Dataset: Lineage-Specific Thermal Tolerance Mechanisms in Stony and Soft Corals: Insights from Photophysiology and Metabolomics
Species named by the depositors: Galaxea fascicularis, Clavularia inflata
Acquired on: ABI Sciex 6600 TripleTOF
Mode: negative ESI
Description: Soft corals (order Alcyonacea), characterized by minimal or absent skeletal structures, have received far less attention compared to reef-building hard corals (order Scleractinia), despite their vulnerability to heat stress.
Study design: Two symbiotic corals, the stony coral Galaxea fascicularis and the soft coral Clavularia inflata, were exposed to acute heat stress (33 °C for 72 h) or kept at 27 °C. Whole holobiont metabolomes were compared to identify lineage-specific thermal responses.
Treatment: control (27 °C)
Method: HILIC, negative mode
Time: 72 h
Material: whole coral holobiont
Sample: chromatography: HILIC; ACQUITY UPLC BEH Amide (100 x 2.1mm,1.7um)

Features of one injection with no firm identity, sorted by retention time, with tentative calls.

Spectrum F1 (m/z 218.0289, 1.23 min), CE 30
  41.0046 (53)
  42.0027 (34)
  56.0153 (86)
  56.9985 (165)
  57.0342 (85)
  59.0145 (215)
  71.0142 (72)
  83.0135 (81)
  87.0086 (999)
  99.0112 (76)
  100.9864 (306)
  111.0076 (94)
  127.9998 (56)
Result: Tentative composition C7H8NO7-. Another ion of the same compound would help confirm this.
Peak assignments: 41.0046 = C2HO-; 56.0153 = C2H2NO-; 56.9985 = C2HO2-; 57.0342 = C3H5O-; 59.0145 = C2H3O2-; 71.0142 = C3H3O2-; 83.0135 = C4H3O2-; 87.0086 = C3H3O3-; 100.9864 = C3HO4-; 111.0076 = C5H3O3-; 127.9998 = C4H2NO4- (C3H6O3 lost)

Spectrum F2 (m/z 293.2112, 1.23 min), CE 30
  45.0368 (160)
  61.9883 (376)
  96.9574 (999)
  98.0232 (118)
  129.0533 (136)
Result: Tentative composition C18H29O3-. This scan alone may not settle the call. Much of the strong signal is not assigned to this ion. The spectrum may be mixed.

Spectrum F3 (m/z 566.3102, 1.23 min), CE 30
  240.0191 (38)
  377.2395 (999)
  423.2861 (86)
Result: Tentative composition C26H49NO10P-.
Peak assignments: 423.2861 = C21H44O6P-

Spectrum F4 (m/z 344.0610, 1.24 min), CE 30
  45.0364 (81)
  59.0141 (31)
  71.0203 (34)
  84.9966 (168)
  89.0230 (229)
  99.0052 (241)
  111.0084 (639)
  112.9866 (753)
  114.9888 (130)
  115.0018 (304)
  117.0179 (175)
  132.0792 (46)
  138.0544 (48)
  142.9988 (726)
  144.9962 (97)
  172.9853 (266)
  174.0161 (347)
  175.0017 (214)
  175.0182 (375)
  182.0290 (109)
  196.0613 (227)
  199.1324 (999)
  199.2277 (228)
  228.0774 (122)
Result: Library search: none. No formula scored well. Low-mass fragments fit 115.0018 C4H3O4-, 89.0230 C3H5O3-, 45.0364 C2H5O-. Commonly read as 89.0230 (lactate), though other structures fit.

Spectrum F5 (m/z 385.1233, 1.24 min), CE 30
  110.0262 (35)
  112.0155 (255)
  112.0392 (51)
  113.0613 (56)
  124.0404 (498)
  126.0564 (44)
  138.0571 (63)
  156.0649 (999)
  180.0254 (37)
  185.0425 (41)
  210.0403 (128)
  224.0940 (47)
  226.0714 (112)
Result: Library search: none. Ranked ion formulas (unconfirmed): C16H21N2O9- (score 0.44, explains 100%).

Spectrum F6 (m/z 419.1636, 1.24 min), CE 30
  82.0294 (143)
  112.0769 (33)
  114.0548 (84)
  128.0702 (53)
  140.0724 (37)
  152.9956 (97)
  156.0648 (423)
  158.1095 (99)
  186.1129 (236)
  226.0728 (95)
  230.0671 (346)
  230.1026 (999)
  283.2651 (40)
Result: Tentative composition C20H28NaO8-. Another ion of the same compound would help confirm this. Much of the strong signal is not assigned to this ion. The spectrum may be mixed.

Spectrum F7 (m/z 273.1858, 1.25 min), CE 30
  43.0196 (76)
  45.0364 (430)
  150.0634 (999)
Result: Tentative composition C18H25O2-. Another ion of the same compound would help confirm this. Much of the strong signal is not assigned to this ion. The spectrum may be mixed.

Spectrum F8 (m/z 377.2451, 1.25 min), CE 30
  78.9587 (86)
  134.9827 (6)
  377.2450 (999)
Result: Ion C19H38O5P-, likely [M-H]- of C19H39O5P; structure open.
Ranked candidates for C19H39O5P [M-H]-: CCCCCCCCCCCCCCCCOCC1COP(=O)(O)O1, p=0.12; other, p=0.88
Peak assignments: 78.9587 = O3P-; 377.2450 = C19H38O5P- precursor

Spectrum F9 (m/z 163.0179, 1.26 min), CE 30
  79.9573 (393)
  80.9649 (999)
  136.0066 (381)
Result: Ion C4H7N2O3S-, likely [M-H]- of C4H8N2O3S; structure open.
Ranked candidates for C4H8N2O3S [M-H]-: 2-(cyanomethylamino)ethanesulfonic acid, N#CCNCCS(=O)(=O)O, p=0.24; N#CC(N)CCS(=O)(=O)O (in silico), p=0.04; other, p=0.72
Peak assignments: 80.9649 = HO3S- (C4H6N2 lost); 136.0066 = C3H6NO3S- (HCN lost)

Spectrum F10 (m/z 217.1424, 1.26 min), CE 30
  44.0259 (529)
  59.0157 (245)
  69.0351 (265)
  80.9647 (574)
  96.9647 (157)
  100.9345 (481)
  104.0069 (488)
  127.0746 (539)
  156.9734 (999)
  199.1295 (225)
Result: Tentative composition C11H21O4-. This scan alone may not settle the call. Much of the strong signal is not assigned to this ion.

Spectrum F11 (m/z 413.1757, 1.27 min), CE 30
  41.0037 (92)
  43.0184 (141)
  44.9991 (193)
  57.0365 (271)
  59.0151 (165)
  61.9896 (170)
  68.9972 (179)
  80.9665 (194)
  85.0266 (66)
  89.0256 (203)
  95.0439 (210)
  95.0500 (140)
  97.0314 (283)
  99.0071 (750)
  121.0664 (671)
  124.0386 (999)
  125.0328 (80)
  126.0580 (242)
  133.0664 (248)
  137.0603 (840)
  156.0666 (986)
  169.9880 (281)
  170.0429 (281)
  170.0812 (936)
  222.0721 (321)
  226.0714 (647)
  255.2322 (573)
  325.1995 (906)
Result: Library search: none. No formula scored well. Low-mass fragments fit 59.0151 C2H3O2-, 43.0184 C2H3O-, 41.0037 C2HO-.

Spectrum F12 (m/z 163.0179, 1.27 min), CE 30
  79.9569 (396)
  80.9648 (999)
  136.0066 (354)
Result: Ion C4H7N2O3S-, likely [M-H]- of C4H8N2O3S; structure open.
Ranked candidates for C4H8N2O3S [M-H]-: 2-(cyanomethylamino)ethanesulfonic acid, N#CCNCCS(=O)(=O)O, p=0.24; N#CC(N)CCS(=O)(=O)O (in silico), p=0.04; other, p=0.72
Peak assignments: 80.9648 = HO3S- (C4H6N2 lost); 136.0066 = C3H6NO3S- (HCN lost)

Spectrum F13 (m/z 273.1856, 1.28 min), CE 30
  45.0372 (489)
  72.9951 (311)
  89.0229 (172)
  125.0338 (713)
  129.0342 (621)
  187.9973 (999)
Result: Tentative composition C18H25O2-. Another ion of the same compound would help confirm this. Much of the strong signal is not assigned to this ion. The spectrum may be mixed.

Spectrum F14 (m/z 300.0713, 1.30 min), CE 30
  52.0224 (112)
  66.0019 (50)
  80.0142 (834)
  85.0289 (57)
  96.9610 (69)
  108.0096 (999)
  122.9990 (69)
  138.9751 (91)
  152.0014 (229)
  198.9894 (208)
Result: Tentative composition C12H14NO8-. Another ion of the same compound would help confirm this.
Peak assignments: 80.0142 = C4H2NO-; 85.0289 = C4H5O2-

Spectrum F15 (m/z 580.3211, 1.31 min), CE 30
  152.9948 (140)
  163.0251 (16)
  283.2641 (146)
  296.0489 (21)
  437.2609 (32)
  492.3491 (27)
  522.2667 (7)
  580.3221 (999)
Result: Tentative composition C27H51NO10P-.
Ranked candidates for C27H52NO10P [M-H]-: CCCCCCCCCCCCCCCCCC(=O)OCC(O)COP(=O)(O)OCC(NC(=O)CC)C(=O)O, p=0.07; CCCCCCCCCCCCCCCCCC(=O)OCC(O)COP(=O)(O)OCCNC(=O)CCC(=O)O (in silico), p=0.03; other, p=0.90
Peak assignments: 152.9948 = C3H6O5P-; 163.0251 = C5H7O6-; 283.2641 = C18H35O2-; 580.3221 = C27H51NO10P- precursor

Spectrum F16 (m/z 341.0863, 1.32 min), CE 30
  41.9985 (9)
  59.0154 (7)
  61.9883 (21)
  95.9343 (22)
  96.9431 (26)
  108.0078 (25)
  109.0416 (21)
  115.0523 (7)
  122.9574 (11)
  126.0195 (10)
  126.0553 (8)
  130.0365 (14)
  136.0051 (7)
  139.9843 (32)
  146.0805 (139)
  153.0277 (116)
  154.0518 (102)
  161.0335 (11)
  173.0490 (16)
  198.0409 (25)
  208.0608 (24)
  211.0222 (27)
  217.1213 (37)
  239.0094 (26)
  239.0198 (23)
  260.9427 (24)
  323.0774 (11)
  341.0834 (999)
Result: Ion formula C11H21N2O6S2-; adduct and structure open. Class: Carboxylic acids and derivatives. This scan alone may not settle the call.
Peak assignments: 41.9985 = CNO-; 59.0154 = C2H3O2-; 96.9431 = HO2S2-; 109.0416 = C5H5N2O-; 115.0523 = C4H7N2O2-; 122.9574 = C2H3O2S2-; 126.0195 = C5H4NO3-; 126.0553 = C6H8NO2-; 139.9843 = C2H6NO2S2-; 146.0805 = C6H12NO3-; 154.0518 = C7H8NO3-; 208.0608 = C10H10NO4-; 211.0222 = C5H11N2O3S2-; 217.1213 = C9H17N2O4-; 323.0774 = C11H19N2O5S2- (H2O lost); 341.0834 = C11H21N2O6S2- precursor

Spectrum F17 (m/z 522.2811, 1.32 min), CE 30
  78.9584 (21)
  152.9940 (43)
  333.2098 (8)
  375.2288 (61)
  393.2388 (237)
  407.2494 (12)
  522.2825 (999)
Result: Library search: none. Ranked ion formulas (unconfirmed): C24H45NO9P- (score 0.55, explains 100%). The first would be C24H46NO9P as [M-H]-. If C24H45NO9P-: main product ions: 393.2388 C19H38O6P-, 375.2288 C19H36O5P-, 152.9940 C3H6O5P-, 78.9584 O3P-. Mass differences fit C5H7NO3 to 393.2388.

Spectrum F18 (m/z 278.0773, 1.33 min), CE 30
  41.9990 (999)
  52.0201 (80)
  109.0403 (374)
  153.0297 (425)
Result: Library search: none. Ranked ion formulas (unconfirmed): C12H12N3O5- (score 0.84, explains 88%). The first would be C12H13N3O5 as [M-H]-. If C12H12N3O5-: fragments: 153.0297 C6H5N2O3-, 109.0403 C5H5N2O-, 52.0201 C3H2N-, 41.9990 CNO-.

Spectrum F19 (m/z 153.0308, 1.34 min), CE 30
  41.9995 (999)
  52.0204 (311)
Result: Ion C6H5N2O3-, likely [M-H]- of C6H6N2O3; structure open.
Peak assignments: 41.9995 = CNO-; 52.0204 = C3H2N-
